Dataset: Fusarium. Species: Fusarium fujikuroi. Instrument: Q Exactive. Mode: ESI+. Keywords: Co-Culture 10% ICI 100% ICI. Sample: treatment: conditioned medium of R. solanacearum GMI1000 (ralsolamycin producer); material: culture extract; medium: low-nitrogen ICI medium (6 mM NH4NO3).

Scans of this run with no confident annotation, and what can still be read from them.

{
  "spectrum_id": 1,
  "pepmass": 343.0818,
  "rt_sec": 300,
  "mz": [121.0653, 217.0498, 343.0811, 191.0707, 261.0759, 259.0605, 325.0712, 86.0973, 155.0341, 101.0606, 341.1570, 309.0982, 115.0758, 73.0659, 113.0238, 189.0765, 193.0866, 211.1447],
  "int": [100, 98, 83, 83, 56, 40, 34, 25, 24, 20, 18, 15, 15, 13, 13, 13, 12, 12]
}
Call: Neutral losses: H2O to 325.0712. Small ions: 121.0653 C8H9O+, 115.0758 C6H11O2+, 113.0238 C5H5O3+, 101.0606 C5H9O2+, 86.0973 C5H12N+. Possible markers: 86.0973 (leucine or isoleucine immonium).

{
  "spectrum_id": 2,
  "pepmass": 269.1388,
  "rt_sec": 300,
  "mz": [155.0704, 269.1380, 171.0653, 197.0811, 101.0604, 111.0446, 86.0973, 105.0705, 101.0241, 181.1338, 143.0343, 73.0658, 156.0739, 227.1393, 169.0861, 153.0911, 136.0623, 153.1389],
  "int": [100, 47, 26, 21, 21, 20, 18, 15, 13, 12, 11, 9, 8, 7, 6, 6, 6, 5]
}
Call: Small ions: 153.1389 C9H17N2+, 111.0446 C6H7O2+, 105.0705 C8H9+, 101.0604 C5H9O2+, 101.0241 C4H5O3+, 86.0973 C5H12N+. Possible markers: 86.0973 (leucine or isoleucine immonium).

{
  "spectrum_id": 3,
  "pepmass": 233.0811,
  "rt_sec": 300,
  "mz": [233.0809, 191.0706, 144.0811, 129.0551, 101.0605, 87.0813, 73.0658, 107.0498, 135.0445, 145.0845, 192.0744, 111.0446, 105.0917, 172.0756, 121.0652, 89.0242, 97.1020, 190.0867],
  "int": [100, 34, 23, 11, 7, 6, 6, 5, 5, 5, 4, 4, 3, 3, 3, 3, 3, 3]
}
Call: Best ion formula, uncertain: C13H13O4+.
Annotated peaks: 233.0809 C13H13O4+ (precursor) | 191.0706 C11H11O3+ loss of C2H2O | 135.0445 C8H7O2+ loss of C5H6O2 | 129.0551 C6H9O3+ loss of C7H4O | 121.0652 C8H9O+ loss of C5H4O3 | 111.0446 C6H7O2+ loss of C7H6O2 | 107.0498 C7H7O+ loss of C6H6O3 | 101.0605 C5H9O2+ loss of C8H4O2 | 89.0242 C3H5O3+ loss of C10H8O

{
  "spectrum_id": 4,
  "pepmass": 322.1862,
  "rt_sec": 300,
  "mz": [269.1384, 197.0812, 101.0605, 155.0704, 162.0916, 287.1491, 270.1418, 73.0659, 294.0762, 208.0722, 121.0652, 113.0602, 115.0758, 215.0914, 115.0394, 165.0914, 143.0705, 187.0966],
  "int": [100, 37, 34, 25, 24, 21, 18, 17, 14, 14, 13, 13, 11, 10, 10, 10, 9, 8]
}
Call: The ion is C14H28NO7+. A better scan would help confirm this.
Annotated peaks: 287.1491 C14H23O6+ loss of H2O + NH3 | 269.1384 C14H21O5+ loss of 2 H2O + NH3 | 187.0966 C9H15O4+ loss of C5H13NO3 | 165.0914 C10H13O2+ loss of C4H15NO5 | 162.0916 C10H12NO+ loss of C4H16O6 | 155.0704 C8H11O3+ loss of C6H17NO4 | 143.0705 C7H11O3+ loss of C7H17NO4 | 121.0652 C8H9O+ | 115.0758 C6H11O2+ | 115.0394 C5H7O3+ | 113.0602 C6H9O2+ | 101.0605 C5H9O2+ | 73.0659 C4H9O+

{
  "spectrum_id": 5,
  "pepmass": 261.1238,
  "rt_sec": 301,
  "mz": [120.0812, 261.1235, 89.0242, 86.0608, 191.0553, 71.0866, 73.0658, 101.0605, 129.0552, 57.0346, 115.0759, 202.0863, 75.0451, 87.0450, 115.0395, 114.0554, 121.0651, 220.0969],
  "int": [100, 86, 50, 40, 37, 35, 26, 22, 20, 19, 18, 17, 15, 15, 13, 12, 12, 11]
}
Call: C14H17N2O3+; most likely C14H16N2O3 as [M+H]+. No structure assigned.
Annotated peaks: 261.1235 C14H17N2O3+ (precursor) | 220.0969 C12H14NO3+ loss of C2H3N | 202.0863 C12H12NO2+ loss of C2H5NO | 129.0552 C6H9O3+ loss of C8H8N2 | 121.0651 C8H9O+ loss of C6H8N2O2 | 120.0812 C8H10N+ loss of C6H7NO3 | 115.0759 C6H11O2+ loss of C8H6N2O | 115.0395 C5H7O3+ loss of C9H10N2 | 114.0554 C5H8NO2+ loss of C9H9NO | 101.0605 C5H9O2+ loss of C9H8N2O | 89.0242 C3H5O3+ loss of C11H12N2 | 87.0450 C4H7O2+ loss of C10H10N2O | 86.0608 C4H8NO+ loss of C10H9NO2 | 75.0451 C3H7O2+ loss of C11H10N2O | 73.0658 C4H9O+ loss of C10H8N2O2 | 71.0866 C5H11+ loss of C9H6N2O3 | 57.0346 C3H5O+

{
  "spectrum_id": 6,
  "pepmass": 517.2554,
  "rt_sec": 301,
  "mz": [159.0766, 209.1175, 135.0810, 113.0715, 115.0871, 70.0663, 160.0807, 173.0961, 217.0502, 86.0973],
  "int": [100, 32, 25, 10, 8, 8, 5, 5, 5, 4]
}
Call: Ranked ion formulas (unconfirmed): C27H37N2O8+, score 0.08. Small ions: 159.0766 C6H11N2O3+, 135.0810 C9H11O+, 115.0871 C5H11N2O+, 113.0715 C5H9N2O+.

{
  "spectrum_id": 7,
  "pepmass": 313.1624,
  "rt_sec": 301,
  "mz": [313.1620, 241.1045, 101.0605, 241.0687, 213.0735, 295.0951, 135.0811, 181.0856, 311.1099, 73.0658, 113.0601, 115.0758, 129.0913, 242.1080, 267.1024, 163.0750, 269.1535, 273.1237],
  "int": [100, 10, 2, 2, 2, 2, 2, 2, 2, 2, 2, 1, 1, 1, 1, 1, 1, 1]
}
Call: C14H26NaO6+; most likely C14H26O6 as [M+Na]+. No structure assigned. A better scan would help confirm this.
Annotated peaks: 313.1620 C14H26NaO6+ (precursor) | 241.1045 C10H18NaO5+ loss of C4H8O | 241.0687 C9H14NaO6+ loss of C5H12 | 213.0735 C8H14NaO5+ loss of C6H12O | 163.0750 C10H11O2+ loss of C4H15NaO4 | 135.0811 C9H11O+ loss of C5H15NaO5 | 129.0913 C7H13O2+ loss of C7H13NaO4 | 115.0758 C6H11O2+ loss of C8H15NaO4 | 113.0601 C6H9O2+ | 101.0605 C5H9O2+ | 73.0658 C4H9O+

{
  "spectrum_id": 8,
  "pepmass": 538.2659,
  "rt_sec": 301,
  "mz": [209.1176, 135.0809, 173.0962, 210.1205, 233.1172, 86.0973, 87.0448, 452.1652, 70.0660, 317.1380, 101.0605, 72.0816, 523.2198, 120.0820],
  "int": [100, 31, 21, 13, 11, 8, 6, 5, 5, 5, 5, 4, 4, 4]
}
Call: Ranked ion formulas (unconfirmed): C27H40NO10+, score 0.24. Small ions: 135.0809 C9H11O+, 87.0448 C4H7O2+, 86.0973 C5H12N+.

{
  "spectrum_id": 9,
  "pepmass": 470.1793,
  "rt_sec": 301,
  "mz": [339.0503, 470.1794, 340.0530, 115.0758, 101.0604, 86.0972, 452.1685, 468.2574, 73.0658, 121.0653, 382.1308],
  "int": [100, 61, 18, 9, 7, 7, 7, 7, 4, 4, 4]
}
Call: Small ions: 115.0758 C6H11O2+, 101.0604 C5H9O2+, 86.0972 C5H12N+.

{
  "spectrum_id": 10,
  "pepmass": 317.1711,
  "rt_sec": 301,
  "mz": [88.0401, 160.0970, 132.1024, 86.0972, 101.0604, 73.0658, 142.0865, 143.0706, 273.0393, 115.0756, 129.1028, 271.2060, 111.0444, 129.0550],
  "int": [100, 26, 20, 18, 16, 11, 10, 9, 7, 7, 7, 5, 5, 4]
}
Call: Best ion formula, uncertain: C14H25N2O6+. The call may need more than this one scan.
Annotated peaks: 160.0970 C7H14NO3+ loss of C7H11NO3 | 143.0706 C7H11O3+ loss of C7H14N2O3 | 142.0865 C7H12NO2+ loss of C7H13NO4 | 132.1024 C6H14NO2+ loss of C8H11NO4 | 129.1028 C6H13N2O+ loss of C8H12O5 | 129.0550 C6H9O3+ loss of C8H16N2O3 | 115.0756 C6H11O2+ | 111.0444 C6H7O2+ | 101.0604 C5H9O2+ | 88.0401 C3H6NO2+ | 86.0972 C5H12N+ | 73.0658 C4H9O+

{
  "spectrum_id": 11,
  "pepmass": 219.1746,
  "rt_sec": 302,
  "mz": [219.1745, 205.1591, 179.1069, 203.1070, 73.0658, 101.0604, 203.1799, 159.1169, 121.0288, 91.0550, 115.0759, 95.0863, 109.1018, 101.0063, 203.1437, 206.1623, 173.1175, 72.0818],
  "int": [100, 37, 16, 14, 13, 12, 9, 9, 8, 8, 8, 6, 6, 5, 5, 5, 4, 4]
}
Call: Best ion formula, uncertain: C15H23O+.
Annotated peaks: 219.1745 C15H23O+ (precursor) | 205.1591 C14H21O+ loss of CH2 | 203.1437 C14H19O+ loss of CH4 | 159.1169 C12H15+ loss of C3H8O | 109.1018 C8H13+ loss of C7H10O | 95.0863 C7H11+ loss of C8H12O | 91.0550 C7H7+ loss of C8H16O | 73.0658 C4H9O+ loss of C11H14

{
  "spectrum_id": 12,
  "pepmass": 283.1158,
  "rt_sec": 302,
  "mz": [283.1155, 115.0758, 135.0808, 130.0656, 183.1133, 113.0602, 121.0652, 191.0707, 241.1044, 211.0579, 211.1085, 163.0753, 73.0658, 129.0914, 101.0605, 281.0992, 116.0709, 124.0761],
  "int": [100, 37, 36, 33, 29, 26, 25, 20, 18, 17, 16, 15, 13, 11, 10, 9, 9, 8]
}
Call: Small ions: 130.0656 C9H8N+, 129.0914 C7H13O2+, 124.0761 C7H10NO+, 121.0652 C8H9O+, 116.0709 C5H10NO2+, 115.0758 C6H11O2+, 113.0602 C6H9O2+, 101.0605 C5H9O2+, 73.0658 C4H9O+. Possible markers: 130.0656 (indole methylene).

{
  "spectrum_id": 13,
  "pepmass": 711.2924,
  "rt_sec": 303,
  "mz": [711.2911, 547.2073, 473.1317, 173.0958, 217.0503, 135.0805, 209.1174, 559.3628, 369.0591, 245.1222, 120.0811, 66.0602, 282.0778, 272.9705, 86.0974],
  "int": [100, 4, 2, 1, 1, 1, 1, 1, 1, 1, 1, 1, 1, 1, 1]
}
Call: Small ions: 120.0811 C8H10N+, 86.0974 C5H12N+. Possible markers: 120.0811 (phenylalanine immonium), 86.0974 (leucine or isoleucine immonium).

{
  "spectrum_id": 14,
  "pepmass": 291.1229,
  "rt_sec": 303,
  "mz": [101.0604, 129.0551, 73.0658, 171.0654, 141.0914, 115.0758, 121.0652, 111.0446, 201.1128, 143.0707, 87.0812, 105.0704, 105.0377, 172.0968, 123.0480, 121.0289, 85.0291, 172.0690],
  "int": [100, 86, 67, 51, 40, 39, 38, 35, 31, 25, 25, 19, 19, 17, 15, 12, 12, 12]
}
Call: Ranked ion formulas (unconfirmed): C16H19O5+, score 0.82. If right, neutral C16H18O5, [M+H]+. Assuming C16H19O5+: peaks explained: 171.0654 C8H11O4+, 143.0707 C7H11O3+, 141.0914 C8H13O2+, 129.0551 C6H9O3+, 121.0652 C8H9O+, 121.0289 C7H5O2+, 115.0758 C6H11O2+, 111.0446 C6H7O2+, 105.0704 C8H9+, 101.0604 C5H9O2+, 87.0812 C5H11O+, 85.0291 C4H5O2+, 73.0658 C4H9O+.

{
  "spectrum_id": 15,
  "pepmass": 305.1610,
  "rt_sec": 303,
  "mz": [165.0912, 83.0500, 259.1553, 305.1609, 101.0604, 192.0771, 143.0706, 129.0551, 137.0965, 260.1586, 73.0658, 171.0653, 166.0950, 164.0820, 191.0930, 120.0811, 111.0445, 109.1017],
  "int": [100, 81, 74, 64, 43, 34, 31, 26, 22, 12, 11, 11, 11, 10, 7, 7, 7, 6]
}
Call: Ranked ion formulas (unconfirmed): C15H21N4O3+, score 0.82. If right, neutral C15H20N4O3, [M+H]+. Assuming C15H21N4O3+: main product ions: 259.1553 C14H19N4O+, 192.0771 C9H10N3O2+, 191.0930 C9H11N4O+, 165.0912 C10H13O2+, 164.0820 C8H10N3O+, 143.0706 C7H11O3+, 137.0965 C9H13O+, 129.0551 C6H9O3+, 120.0811 C8H10N+, 111.0445 C6H7O2+, 109.1017 C8H13+, 101.0604 C5H9O2+, 83.0500 C5H7O+, 73.0658 C4H9O+. Neutral losses: CH2O2 to 259.1553.

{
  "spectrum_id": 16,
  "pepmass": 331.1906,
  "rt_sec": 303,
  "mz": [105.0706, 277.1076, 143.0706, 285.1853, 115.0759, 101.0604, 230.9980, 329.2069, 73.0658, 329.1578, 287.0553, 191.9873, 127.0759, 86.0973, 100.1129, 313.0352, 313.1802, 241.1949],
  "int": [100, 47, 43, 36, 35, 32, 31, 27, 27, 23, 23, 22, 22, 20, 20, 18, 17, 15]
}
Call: Neutral losses: H2O to 313.1802, CH2O2 to 285.1853. Small ions: 143.0706 C7H11O3+, 127.0759 C7H11O2+, 115.0759 C6H11O2+, 105.0706 C8H9+, 101.0604 C5H9O2+, 100.1129 C6H14N+, 86.0973 C5H12N+, 73.0658 C4H9O+. Possible markers: 86.0973 (leucine or isoleucine immonium).

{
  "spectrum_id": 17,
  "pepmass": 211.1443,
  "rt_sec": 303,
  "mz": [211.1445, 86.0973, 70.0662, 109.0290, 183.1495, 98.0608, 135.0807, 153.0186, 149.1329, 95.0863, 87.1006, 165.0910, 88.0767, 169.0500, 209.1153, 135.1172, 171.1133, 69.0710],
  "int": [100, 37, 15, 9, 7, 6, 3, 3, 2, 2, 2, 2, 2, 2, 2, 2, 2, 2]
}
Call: C11H19N2O2+; most likely C11H18N2O2 as [M+H]+. No structure assigned. Likely class: Carboxylic acids and derivatives.
Chance of each structure for C11H18N2O2 [M+H]+: Cyclo(proline-leucine), CC(C)CC1NC(=O)C2CCCN2C1=O (0.17) | something else (0.83)
Annotated peaks: 211.1445 C11H19N2O2+ (precursor) | 183.1495 C10H19N2O+ loss of CO | 171.1133 C8H15N2O2+ loss of C3H4 | 165.0910 C10H13O2+ loss of CH6N2 | 135.1172 C10H15+ loss of CH4N2O2 | 135.0807 C9H11O+ loss of C2H8N2O | 109.0290 C6H5O2+ loss of C5H14N2 | 98.0608 C5H8NO+ loss of C6H11NO | 95.0863 C7H11+ loss of C4H8N2O2 | 88.0767 C4H10NO+ loss of C7H9NO | 86.0973 C5H12N+ loss of C6H7NO2 | 70.0662 C4H8N+ loss of C7H11NO2 | 69.0710 C5H9+ loss of C6H10N2O2

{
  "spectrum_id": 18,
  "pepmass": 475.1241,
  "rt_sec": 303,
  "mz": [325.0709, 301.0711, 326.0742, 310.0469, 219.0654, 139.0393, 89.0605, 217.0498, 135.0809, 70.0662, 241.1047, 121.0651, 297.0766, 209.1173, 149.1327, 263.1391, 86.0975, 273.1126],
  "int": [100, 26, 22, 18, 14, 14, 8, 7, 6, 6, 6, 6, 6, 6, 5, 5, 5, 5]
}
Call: Best ion formula, uncertain: C23H23O11+.
Annotated peaks: 325.0709 C18H13O6+ loss of C5H10O5 | 310.0469 C17H10O6+• | 301.0711 C16H13O6+ loss of C7H10O5 | 297.0766 C17H13O5+ loss of C6H10O6 | 273.1126 C16H17O4+ | 219.0654 C12H11O4+ | 217.0498 C12H9O4+ | 209.1173 C12H17O3+ | 149.1327 C11H17+ | 139.0393 C7H7O3+ | 135.0809 C9H11O+ | 121.0651 C8H9O+ | 89.0605 C4H9O2+

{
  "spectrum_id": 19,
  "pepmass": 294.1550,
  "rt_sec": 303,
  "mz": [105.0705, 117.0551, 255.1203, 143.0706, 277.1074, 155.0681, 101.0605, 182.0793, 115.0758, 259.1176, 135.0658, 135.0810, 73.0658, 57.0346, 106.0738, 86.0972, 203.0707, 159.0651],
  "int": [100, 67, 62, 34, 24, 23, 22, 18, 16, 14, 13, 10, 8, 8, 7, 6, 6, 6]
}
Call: Best ion formula, uncertain: C12H24NO7+. This ion alone may not settle the call.
Annotated peaks: 259.1176 C12H19O6+ loss of H2O + NH3 | 159.0651 C7H11O4+ loss of C5H13NO3 | 143.0706 C7H11O3+ loss of C5H13NO4 | 135.0810 C9H11O+ loss of C3H13NO6 | 135.0658 C5H11O4+ loss of C7H13NO3 | 117.0551 C5H9O3+ loss of C7H15NO4 | 115.0758 C6H11O2+ loss of C6H13NO5 | 105.0705 C8H9+ loss of C4H15NO7 | 101.0605 C5H9O2+ loss of C7H15NO5 | 73.0658 C4H9O+ | 57.0346 C3H5O+

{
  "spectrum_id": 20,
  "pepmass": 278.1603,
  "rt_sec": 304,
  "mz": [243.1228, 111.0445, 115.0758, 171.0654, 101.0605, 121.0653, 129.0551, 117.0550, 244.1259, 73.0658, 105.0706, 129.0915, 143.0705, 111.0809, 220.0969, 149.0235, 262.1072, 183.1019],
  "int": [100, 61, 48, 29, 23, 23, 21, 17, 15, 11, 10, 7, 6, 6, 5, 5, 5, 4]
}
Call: Ranked ion formulas (unconfirmed): C12H24NO6+, score 0.49. Small ions: 129.0915 C7H13O2+, 129.0551 C6H9O3+, 117.0550 C5H9O3+, 115.0758 C6H11O2+, 111.0809 C7H11O+, 101.0605 C5H9O2+, 73.0658 C4H9O+.

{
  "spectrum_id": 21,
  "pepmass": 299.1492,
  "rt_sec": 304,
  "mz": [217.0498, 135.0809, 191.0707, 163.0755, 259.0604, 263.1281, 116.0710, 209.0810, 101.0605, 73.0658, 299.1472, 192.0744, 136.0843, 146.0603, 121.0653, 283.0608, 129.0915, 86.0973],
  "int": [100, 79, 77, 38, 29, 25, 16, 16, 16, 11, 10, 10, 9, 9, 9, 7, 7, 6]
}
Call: Best ion formula, uncertain: C15H23O6+. This ion alone may not settle the call.

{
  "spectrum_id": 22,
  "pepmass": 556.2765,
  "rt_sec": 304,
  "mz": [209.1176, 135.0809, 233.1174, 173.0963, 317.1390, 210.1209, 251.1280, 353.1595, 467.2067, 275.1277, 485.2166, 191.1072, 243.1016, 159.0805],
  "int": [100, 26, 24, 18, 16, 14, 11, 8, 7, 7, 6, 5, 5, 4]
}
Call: Ranked ion formulas (unconfirmed): C27H42NO11+, score 0.31. Small ions: 135.0809 C9H11O+.

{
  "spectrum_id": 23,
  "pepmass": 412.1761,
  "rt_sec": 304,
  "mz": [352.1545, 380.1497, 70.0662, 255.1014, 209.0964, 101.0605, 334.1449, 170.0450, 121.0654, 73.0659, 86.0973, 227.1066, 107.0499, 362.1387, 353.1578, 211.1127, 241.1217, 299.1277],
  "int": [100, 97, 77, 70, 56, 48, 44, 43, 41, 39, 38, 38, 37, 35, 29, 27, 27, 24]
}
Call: Likely metal adduct ion.

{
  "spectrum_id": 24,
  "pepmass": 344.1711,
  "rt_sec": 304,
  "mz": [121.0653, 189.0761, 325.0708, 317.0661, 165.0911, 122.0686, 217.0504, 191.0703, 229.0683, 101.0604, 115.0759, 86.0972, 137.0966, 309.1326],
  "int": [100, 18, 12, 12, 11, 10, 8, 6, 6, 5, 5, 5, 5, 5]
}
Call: Ranked ion formulas (unconfirmed): C16H26NO7+, score 0.41. Small ions: 121.0653 C8H9O+, 115.0759 C6H11O2+, 101.0604 C5H9O2+.

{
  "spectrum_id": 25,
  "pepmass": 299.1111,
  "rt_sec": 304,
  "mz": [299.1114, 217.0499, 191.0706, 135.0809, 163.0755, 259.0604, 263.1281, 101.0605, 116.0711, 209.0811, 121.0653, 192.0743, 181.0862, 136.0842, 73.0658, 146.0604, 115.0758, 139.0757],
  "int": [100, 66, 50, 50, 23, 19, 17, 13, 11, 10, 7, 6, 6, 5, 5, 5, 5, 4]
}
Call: Small ions: 135.0809 C9H11O+, 121.0653 C8H9O+, 116.0711 C5H10NO2+, 115.0758 C6H11O2+, 101.0605 C5H9O2+.
